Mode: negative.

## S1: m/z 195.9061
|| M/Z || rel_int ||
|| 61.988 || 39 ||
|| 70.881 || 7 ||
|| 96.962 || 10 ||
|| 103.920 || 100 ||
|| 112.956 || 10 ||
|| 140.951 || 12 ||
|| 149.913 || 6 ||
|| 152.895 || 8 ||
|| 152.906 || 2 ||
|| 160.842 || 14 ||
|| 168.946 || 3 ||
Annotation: Likely inorganic or metal-containing ion.

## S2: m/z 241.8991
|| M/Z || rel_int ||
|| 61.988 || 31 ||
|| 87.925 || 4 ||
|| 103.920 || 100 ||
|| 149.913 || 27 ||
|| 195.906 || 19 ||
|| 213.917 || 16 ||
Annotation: Likely inorganic or metal-containing ion.

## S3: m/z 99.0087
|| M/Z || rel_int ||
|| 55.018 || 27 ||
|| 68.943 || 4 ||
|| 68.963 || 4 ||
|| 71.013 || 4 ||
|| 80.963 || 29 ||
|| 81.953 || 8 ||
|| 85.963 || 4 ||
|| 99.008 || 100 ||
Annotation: Ion C4H3O3-, likely [M-H]- of C4H4O3; structure open.

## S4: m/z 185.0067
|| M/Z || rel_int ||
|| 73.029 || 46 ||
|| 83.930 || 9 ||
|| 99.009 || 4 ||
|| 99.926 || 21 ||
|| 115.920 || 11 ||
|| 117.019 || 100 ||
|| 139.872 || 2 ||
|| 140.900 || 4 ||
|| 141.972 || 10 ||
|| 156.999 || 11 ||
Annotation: Unknown.

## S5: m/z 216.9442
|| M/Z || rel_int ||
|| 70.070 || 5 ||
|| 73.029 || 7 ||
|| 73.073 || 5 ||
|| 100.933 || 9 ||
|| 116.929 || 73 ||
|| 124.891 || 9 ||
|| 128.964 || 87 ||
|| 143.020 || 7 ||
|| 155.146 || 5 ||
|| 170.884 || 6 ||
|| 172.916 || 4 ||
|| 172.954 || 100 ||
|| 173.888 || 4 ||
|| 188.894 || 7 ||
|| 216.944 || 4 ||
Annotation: Likely inorganic or metal-containing ion.

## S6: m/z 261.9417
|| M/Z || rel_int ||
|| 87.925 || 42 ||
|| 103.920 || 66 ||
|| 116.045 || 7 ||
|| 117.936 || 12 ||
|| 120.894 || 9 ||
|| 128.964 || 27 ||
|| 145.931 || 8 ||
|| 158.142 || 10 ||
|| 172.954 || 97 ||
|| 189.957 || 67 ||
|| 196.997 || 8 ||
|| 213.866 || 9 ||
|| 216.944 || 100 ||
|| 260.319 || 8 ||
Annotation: Likely inorganic or metal-containing ion.

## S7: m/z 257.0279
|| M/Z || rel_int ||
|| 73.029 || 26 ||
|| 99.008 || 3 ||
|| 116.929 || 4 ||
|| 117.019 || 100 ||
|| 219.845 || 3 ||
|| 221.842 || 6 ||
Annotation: Unassigned.

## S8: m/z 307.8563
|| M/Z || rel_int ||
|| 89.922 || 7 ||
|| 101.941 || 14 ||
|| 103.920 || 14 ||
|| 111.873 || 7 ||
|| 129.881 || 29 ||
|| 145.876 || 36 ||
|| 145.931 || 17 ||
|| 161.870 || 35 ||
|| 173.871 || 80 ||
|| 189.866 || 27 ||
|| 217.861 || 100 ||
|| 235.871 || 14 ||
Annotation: Likely inorganic or metal-containing ion.

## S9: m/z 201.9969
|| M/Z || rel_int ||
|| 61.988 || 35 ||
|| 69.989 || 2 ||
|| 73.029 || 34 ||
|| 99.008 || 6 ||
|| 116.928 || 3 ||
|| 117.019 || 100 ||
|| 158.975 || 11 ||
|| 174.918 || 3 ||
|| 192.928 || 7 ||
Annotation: Not annotated.

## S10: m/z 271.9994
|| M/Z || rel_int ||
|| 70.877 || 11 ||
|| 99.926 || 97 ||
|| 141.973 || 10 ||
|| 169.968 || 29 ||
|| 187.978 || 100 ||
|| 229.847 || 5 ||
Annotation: Likely inorganic or metal-containing ion.

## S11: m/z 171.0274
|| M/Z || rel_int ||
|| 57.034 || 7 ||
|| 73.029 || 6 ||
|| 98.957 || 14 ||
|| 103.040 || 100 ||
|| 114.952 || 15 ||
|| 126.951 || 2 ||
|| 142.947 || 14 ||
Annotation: No confident match or formula.

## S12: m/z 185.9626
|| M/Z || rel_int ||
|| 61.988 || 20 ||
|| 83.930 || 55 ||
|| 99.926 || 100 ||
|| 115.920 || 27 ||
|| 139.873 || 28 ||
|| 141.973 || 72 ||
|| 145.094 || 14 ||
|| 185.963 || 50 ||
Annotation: Likely inorganic or metal-containing ion.

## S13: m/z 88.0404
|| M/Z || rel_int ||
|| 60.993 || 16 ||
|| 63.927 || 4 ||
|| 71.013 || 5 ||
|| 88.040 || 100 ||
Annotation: Ion C3H6NO2-, likely [M-H]- of C3H7NO2; structure open.

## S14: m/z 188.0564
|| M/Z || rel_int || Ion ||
|| 59.013 || 11 || C2H3O2- ||
|| 61.988 || 33 ||  ||
|| 78.919 || 3 ||  ||
|| 79.957 || 5 ||  ||
|| 99.926 || 4 ||  ||
|| 100.077 || 7 || C5H10NO- ||
|| 100.953 || 3 ||  ||
|| 102.056 || 31 || C4H8NO2- ||
|| 108.045 || 17 || C6H6NO- ||
|| 126.056 || 2 ||  ||
|| 128.035 || 26 || C5H6NO3- ||
|| 129.019 || 15 || C5H5O4- ||
|| 129.936 || 2 ||  ||
|| 132.918 || 2 ||  ||
|| 141.868 || 100 ||  ||
|| 144.066 || 8 || C6H10NO3- ||
|| 159.878 || 27 ||  ||
|| 159.893 || 6 ||  ||
|| 170.046 || 5 || C7H8NO4- ||
|| 188.056 || 5 || precursor ||
Annotation: The ion is C7H10NO5-.

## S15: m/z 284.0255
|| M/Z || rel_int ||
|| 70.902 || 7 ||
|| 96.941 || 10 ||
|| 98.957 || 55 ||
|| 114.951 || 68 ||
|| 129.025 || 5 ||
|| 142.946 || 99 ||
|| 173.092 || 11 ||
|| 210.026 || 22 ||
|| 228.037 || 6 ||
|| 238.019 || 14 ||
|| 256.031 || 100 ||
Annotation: Losses from the precursor: CO to 256.031, CH2O2 to 238.019, C2H2O3 to 210.026.

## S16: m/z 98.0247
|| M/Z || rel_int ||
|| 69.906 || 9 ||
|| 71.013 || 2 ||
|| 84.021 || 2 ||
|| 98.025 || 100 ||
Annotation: Ion C4H4NO2-, likely [M-H]- of C4H5NO2; structure open.
